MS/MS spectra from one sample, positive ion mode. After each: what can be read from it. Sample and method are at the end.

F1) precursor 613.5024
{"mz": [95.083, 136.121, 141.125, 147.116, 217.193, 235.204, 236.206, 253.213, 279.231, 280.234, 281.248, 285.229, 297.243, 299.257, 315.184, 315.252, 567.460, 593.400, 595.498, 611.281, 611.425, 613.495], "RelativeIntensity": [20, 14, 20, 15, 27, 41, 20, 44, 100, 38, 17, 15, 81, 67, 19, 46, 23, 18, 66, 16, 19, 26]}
Ion formula probably C36H69O7+. A better scan would help confirm this. Retention 10.3 min.

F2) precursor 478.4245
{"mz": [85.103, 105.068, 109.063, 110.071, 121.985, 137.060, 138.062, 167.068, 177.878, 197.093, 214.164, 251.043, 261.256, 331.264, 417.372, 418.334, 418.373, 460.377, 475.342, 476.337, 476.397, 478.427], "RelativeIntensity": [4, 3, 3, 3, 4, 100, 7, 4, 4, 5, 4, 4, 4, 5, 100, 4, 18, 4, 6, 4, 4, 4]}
Low-mass fragments fit 137.060 C8H9O2+. Candidate ion formulas, none certain: C30H56NO3+, score 0.36. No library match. Retention 10.3 min.

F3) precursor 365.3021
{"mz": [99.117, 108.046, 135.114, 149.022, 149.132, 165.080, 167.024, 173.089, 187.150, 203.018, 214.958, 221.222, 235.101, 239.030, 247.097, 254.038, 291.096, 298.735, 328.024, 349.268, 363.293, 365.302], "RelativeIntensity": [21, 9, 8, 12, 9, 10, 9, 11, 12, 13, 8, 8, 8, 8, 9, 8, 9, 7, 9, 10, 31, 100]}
Ion formula probably C21H42NaO3+. A better scan would help confirm this. Retention 10.3 min.

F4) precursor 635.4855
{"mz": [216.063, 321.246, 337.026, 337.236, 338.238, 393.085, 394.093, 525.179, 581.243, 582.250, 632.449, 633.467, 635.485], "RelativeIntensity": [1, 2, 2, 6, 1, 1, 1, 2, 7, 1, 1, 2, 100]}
Composition C36H68NaO7+; not identified further. Retention 10.3 min.

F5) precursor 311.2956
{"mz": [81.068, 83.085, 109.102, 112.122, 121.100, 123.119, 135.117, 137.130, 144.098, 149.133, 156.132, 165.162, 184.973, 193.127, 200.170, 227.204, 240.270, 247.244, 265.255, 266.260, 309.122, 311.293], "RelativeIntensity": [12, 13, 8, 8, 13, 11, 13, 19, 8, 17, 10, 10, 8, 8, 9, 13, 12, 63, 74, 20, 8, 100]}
Composition C20H39O2+; not identified further. A better scan would help confirm this. Retention 10.3 min.

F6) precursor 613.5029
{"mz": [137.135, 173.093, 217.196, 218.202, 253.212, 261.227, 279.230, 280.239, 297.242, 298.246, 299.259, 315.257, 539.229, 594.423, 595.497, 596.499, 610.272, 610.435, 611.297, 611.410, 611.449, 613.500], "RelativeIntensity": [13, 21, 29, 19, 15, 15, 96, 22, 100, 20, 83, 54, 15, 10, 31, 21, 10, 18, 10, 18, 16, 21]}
Ion formula probably C36H69O7+. A better scan would help confirm this. Retention 10.3 min.

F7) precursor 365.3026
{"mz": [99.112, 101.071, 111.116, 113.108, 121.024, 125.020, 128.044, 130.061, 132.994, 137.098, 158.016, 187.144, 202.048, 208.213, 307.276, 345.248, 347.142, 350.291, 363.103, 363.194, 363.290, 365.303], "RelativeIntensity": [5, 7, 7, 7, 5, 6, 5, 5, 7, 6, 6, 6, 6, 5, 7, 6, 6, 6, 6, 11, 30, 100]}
Ion formula probably C21H42NaO3+. A better scan would help confirm this. Retention 10.3 min.

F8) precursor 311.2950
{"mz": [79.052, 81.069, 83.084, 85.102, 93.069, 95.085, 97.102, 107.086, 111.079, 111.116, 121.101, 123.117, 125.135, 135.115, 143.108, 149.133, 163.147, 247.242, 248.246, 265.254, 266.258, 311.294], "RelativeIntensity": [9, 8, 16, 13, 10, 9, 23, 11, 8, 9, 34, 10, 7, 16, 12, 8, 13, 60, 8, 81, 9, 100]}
Composition C20H39O2+; not identified further. A better scan would help confirm this. Retention 10.3 min.

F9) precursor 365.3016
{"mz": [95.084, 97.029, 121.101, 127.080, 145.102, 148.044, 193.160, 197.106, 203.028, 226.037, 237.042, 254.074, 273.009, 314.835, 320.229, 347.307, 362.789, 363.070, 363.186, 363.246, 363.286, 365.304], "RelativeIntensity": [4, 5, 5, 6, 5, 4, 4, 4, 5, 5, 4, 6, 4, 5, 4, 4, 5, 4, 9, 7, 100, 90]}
Composition C21H42NaO3+; not identified further. Another ion of the same compound would help confirm this. Retention 10.3 min.

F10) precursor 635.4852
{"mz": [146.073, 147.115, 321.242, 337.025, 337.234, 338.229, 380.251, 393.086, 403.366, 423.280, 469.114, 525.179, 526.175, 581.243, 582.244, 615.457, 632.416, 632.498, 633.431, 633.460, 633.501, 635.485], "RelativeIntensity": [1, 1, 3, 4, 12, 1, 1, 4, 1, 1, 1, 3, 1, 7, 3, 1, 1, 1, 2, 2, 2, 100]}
Ion formula probably C36H68NaO7+. Retention 10.4 min.

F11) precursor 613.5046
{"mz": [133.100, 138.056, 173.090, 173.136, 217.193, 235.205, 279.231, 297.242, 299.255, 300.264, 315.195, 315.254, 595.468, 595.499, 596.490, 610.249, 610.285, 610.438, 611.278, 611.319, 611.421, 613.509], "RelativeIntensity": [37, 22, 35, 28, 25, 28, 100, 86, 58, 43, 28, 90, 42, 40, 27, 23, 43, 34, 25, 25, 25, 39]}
Ion formula probably C36H69O7+. Retention 10.4 min.

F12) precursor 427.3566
{"mz": [119.087, 133.101, 135.119, 145.101, 147.117, 149.135, 165.090, 173.134, 175.149, 177.164, 187.150, 189.163, 193.159, 201.164, 203.180, 207.174, 215.178, 233.189, 407.326, 409.349, 425.339, 427.356], "RelativeIntensity": [20, 24, 15, 16, 21, 24, 24, 17, 43, 18, 24, 28, 37, 40, 26, 16, 41, 15, 18, 65, 42, 100], "assignment": ["", "C10H13+", "", "C11H13+", "C11H15+", "", "C10H13O2+", "", "C13H19+", "C13H21+", "", "C14H21+", "C13H21O+", "C15H21+", "C15H23+", "C14H23O+", "C16H23+", "C16H25O+ (C13H22O lost)", "", "", "", "precursor"]}
Composition C29H47O2+; not identified further. Retention 10.4 min.

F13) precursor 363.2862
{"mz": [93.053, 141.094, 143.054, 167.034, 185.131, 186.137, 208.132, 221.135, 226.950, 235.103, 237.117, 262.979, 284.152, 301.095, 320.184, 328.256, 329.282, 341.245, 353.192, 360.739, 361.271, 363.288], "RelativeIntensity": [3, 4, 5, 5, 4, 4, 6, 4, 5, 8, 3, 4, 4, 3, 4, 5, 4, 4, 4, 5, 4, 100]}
Ion formula probably C21H40NaO3+. Another ion of the same compound would help confirm this. Retention 10.4 min.

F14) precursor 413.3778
{"mz": [81.072, 107.087, 109.100, 123.117, 137.133, 145.099, 149.096, 163.150, 173.091, 175.149, 189.160, 191.106, 201.163, 203.181, 213.130, 271.210, 343.208, 393.358, 399.279, 411.324, 411.365, 413.374], "RelativeIntensity": [6, 5, 9, 6, 6, 5, 100, 6, 4, 6, 5, 7, 5, 4, 5, 8, 5, 7, 5, 7, 23, 22], "assignment": ["", "", "C8H13+", "C9H15+", "C10H17+", "", "C10H13O+", "", "", "", "", "", "C15H21+", "", "", "", "", "", "", "", "", "precursor"]}
Ion formula probably C29H49O+. Retention 10.4 min.
Possible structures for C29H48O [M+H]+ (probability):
  24-methylene,25-methylcholesta-5-en-3beta-ol, C=C(CCC(C)C1CCC2C3CC=C4CC(O)CCC4(C)C3CCC12C)C(C)(C)C (14%)
  CC(C)C(=CCC(C)C1CCC2C3CC=C4CCCCC4(C)C3CCC12C)CCO (9%)
  none of these (77%)

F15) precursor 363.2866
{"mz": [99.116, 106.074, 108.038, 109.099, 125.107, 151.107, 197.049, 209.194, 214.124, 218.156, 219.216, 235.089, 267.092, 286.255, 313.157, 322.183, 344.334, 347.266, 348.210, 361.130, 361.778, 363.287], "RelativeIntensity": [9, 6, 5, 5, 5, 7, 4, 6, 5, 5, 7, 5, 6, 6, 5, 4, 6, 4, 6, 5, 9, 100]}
Ion formula probably C21H40NaO3+. Another ion of the same compound would help confirm this. Retention 10.4 min.

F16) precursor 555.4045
{"mz": [109.102, 121.101, 133.101, 145.050, 147.117, 161.133, 163.147, 175.148, 187.149, 189.163, 191.180, 193.158, 201.165, 203.180, 205.197, 215.180, 217.196, 218.199, 393.350, 411.362, 412.367, 413.368], "RelativeIntensity": [9, 9, 8, 48, 6, 14, 12, 17, 6, 21, 7, 16, 7, 14, 7, 6, 19, 6, 10, 100, 26, 6], "assignment": ["C8H13+", "C9H13+", "C10H13+", "C6H9O4+", "C11H15+", "C12H17+", "", "C13H19+", "", "C14H21+", "C14H23+", "", "", "C15H23+", "", "C16H23+", "C16H25+", "", "C29H45+ (C6H10O5 lost)", "C29H47O+ (C6H8O4 lost)", "", ""]}
Ion formula probably C35H55O5+. Retention 10.4 min.

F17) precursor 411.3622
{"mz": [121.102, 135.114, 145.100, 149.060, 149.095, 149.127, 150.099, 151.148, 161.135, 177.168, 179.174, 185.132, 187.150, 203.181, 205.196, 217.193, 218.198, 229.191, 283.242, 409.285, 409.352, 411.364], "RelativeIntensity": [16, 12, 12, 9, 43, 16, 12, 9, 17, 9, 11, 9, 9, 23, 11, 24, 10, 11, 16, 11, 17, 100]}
Ion formula probably C29H47O+. Retention 10.4 min.

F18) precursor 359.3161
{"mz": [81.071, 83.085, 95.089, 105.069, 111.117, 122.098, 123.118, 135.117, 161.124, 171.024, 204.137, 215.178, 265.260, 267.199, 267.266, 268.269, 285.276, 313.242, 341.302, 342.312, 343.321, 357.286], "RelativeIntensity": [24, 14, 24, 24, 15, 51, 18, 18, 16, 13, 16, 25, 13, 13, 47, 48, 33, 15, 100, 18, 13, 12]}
Composition C21H43O4+; not identified further. Retention 10.4 min.

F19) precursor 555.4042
{"mz": [101.024, 121.101, 145.049, 161.135, 163.150, 175.148, 177.163, 187.149, 189.164, 193.161, 203.181, 217.196, 231.211, 245.224, 283.241, 301.252, 371.100, 393.351, 394.359, 411.362, 412.364, 413.367], "RelativeIntensity": [7, 7, 46, 5, 6, 11, 7, 4, 14, 10, 10, 16, 5, 5, 6, 5, 7, 9, 5, 100, 23, 5], "assignment": ["C4H5O3+", "C9H13+", "C6H9O4+", "", "", "C13H19+", "C13H21+", "", "C14H21+", "", "", "", "C17H27+", "", "C21H31+", "C21H33O+", "", "C29H45+ (C6H10O5 lost)", "", "C29H47O+ (C6H8O4 lost)", "", ""]}
Ion formula probably C35H55O5+. Retention 10.4 min.

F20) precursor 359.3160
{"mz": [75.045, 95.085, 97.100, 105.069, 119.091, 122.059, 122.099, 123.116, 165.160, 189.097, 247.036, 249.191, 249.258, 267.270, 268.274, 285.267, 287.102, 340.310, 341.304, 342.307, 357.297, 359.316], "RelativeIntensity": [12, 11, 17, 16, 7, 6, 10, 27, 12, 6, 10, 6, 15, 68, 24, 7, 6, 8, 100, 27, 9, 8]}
Probably MG 18:0, C21H42O4, as [M+H]+. Retention 10.4 min.

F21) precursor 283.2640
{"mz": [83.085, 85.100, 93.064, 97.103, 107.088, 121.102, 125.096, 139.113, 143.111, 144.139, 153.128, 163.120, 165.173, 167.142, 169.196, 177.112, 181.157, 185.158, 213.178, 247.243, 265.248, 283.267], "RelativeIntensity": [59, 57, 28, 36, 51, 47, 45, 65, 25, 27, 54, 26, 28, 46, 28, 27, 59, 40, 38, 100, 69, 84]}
Mass differences fit 2 H2O to 247.243. Low-mass fragments fit 153.128 C10H17O+, 125.096 C8H13O+, 83.085 C6H11+. No confident formula. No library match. Retention 10.4 min.

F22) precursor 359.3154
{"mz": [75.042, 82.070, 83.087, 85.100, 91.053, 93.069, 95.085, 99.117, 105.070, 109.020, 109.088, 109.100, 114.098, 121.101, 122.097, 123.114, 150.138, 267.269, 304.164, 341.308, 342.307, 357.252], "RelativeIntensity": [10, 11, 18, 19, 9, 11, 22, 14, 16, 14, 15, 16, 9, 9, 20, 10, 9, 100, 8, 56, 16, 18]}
Tentatively the lipid MG 18:0 (C21H42O4, [M+H]+). Retention 10.4 min.

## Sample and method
Organism or sample type: Mus musculus
MS platform: maXis
Study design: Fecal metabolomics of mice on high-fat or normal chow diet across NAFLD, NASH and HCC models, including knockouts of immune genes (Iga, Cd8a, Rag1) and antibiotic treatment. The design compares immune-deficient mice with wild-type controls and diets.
Sample: treatment: normal chow diet; method: reverse phase C18, ESI positive, maXis Impact HD; health: no IgA; antibiotics: none; extract: ethanol-water (9:1); material: feces; time: 4 months; strain: FVB
Data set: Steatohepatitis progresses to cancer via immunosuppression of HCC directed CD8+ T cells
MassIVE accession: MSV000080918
